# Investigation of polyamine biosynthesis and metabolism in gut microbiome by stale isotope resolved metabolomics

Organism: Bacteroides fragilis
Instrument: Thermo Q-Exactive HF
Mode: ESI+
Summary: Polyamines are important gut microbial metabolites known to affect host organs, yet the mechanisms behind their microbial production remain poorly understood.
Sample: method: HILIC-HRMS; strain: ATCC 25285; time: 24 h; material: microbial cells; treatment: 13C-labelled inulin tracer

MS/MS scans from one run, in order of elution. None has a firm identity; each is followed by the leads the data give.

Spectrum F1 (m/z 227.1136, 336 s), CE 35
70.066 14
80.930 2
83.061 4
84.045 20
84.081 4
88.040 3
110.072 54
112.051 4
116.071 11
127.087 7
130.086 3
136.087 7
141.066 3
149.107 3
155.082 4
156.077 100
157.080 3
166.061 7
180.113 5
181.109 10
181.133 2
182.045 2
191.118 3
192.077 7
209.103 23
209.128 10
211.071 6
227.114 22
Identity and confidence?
Tentatively Alanylhistidine, CC(N)C(=O)NC(Cc1cnc[nH]1)C(=O)O or a related isomer (C9H14N4O3, [M+H]+). Class: Carboxylic acids and derivatives.
Fragment ions: m/z 70.066 C4H8N+ | m/z 84.045 C4H6NO+ | m/z 84.081 C5H10N+ | m/z 110.072 C5H8N3+ | m/z 116.071 C5H10NO2+ | m/z 127.087 C6H11N2O+ | m/z 136.087 C7H10N3+ (loss of C2H5NO3) | m/z 156.077 C6H10N3O2+ (loss of C3H5NO) | m/z 166.061 C7H8N3O2+ (loss of C2H7NO) | m/z 181.109 C8H13N4O+ (loss of CH2O2) | m/z 192.077 C9H10N3O2+ (loss of H2O + NH3) | m/z 209.103 C9H13N4O2+ (loss of H2O) | m/z 227.114 C9H15N4O3+ (precursor)
Chance of each structure for C9H14N4O3 [M+H]+: Alanylhistidine, CC(N)C(=O)NC(Cc1cnc[nH]1)C(=O)O (0.62) | 2,5-diamino-3-(1H-imidazol-5-yl)-4-oxohexanoic acid, CC(N)C(=O)C(c1cnc[nH]1)C(N)C(=O)O (0.06) | other (0.32)

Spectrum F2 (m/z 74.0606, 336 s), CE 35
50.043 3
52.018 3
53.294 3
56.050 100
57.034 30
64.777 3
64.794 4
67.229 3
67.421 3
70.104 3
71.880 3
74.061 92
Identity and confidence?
Tentative composition C3H8NO+.
Fragment ions: m/z 56.050 C3H6N+ (loss of H2O) | m/z 57.034 C3H5O+ (loss of NH3) | m/z 74.061 C3H8NO+ (precursor)
Chance of each structure for C3H7NO [M+H]+: N-Methylacetamide, CNC(C)=O (0.07) | 1-methylaziridin-2-ol, CN1CC1O (0.06) | 3-methylaziridin-2-ol, CC1NC1O (0.05) | Aminoacetone, CC(=O)CN (0.04) | Acetone oxime, CC(C)=NO (0.03) | other (0.75)

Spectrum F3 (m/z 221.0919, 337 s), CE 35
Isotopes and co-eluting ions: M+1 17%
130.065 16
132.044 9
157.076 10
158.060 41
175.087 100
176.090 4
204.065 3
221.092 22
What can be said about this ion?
Tentatively Oxindolylalanine, NC(CC1C(=O)Nc2ccccc21)C(=O)O (C11H12N2O3, [M+H]+). Class: Indoles and derivatives.
Fragment ions: m/z 130.065 C9H8N+ (loss of C2H5NO3) | m/z 132.044 C8H6NO+ (loss of C3H7NO2) | m/z 157.076 C10H9N2+ (loss of CH2O2 + H2O) | m/z 158.060 C10H8NO+ (loss of CH5NO2) | m/z 175.087 C10H11N2O+ (loss of CH2O2) | m/z 221.092 C11H13N2O3+ (precursor)
Chance of each structure for C11H12N2O3 [M+H]+: Oxindolylalanine, NC(CC1C(=O)Nc2ccccc21)C(=O)O (0.64) | O=C(O)C1CC2c3ccccc3NOC2N1 (0.04) | 2-(3-amino-2-oxo-3,4-dihydro-1H-quinolin-4-yl)acetic acid, NC1C(=O)Nc2ccccc2C1CC(=O)O (0.04) | O=C(O)C1CC2(O)c3ccccc3NC2N1 (0.03) | other (0.25)

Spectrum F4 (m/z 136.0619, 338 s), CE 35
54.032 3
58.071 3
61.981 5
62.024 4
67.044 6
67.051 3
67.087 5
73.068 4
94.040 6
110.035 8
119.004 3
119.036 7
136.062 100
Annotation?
Composition C5H6N5+; not identified further.

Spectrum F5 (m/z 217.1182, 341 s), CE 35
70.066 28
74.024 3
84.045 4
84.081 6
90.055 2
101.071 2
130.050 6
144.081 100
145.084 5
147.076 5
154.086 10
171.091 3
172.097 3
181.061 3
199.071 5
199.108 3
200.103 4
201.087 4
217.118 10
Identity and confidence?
C9H17N2O4+; most likely C9H16N2O4 as [M+H]+. No structure assigned. Much of the strong signal is not assigned to this ion. The spectrum may be mixed.

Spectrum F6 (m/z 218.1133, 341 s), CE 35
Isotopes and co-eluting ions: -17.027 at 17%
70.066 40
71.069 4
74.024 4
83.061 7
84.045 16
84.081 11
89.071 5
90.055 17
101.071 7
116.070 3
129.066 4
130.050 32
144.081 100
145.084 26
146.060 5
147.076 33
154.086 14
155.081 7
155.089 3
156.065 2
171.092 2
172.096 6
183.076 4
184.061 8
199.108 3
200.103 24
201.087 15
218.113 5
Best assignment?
C8H16N3O4+; most likely C8H15N3O4 as [M+H]+. No structure assigned.
Fragment ions: m/z 70.066 C4H8N+ | m/z 74.024 C2H4NO2+ | m/z 83.061 C4H7N2+ | m/z 84.045 C4H6NO+ | m/z 84.081 C5H10N+ | m/z 89.071 C3H9N2O+ | m/z 90.055 C3H8NO2+ | m/z 101.071 C4H9N2O+ | m/z 130.050 C5H8NO3+ (loss of C3H8N2O) | m/z 147.076 C5H11N2O3+ (loss of C3H5NO) | m/z 155.081 C7H11N2O2+ (loss of CH5NO2) | m/z 200.103 C8H14N3O3+ (loss of H2O) | m/z 201.087 C8H13N2O4+ (loss of NH3) | m/z 218.113 C8H16N3O4+ (precursor)

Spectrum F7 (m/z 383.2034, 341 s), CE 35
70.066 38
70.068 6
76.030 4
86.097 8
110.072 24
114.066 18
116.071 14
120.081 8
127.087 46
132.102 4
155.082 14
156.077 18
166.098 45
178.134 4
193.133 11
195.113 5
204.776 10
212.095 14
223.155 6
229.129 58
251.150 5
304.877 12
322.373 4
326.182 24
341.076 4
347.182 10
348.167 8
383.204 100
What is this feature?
Tentative composition C16H27N6O5+.
Fragment ions: m/z 70.066 C4H8N+ | m/z 86.097 C5H12N+ | m/z 110.072 C5H8N3+ | m/z 114.066 C4H8N3O+ | m/z 116.071 C5H10NO2+ | m/z 120.081 C8H10N+ | m/z 127.087 C6H11N2O+ | m/z 132.102 C6H14NO2+ | m/z 155.082 C7H11N2O2+ | m/z 156.077 C6H10N3O2+ | m/z 166.098 C8H12N3O+ | m/z 178.134 C10H16N3+ | m/z 193.133 C11H17N2O+ | m/z 195.113 C10H15N2O2+ | m/z 212.095 C13H12N2O+• | m/z 229.129 C9H17N4O3+ | m/z 251.150 C12H19N4O2+ | m/z 326.182 C14H24N5O4+ (loss of C2H3NO) | m/z 348.167 C16H22N5O4+ (loss of H2O + NH3) | m/z 383.204 C16H27N6O5+ (precursor)

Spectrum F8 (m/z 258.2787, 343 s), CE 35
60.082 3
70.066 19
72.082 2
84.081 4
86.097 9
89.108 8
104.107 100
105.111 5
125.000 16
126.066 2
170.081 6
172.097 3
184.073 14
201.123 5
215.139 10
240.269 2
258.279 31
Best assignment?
Tentative composition C16H36NO+. The spectrum may be mixed.
Fragment ions: m/z 70.066 C4H8N+ | m/z 84.081 C5H10N+ | m/z 86.097 C5H12N+ | m/z 104.107 C5H14NO+ | m/z 258.279 C16H36NO+ (precursor)
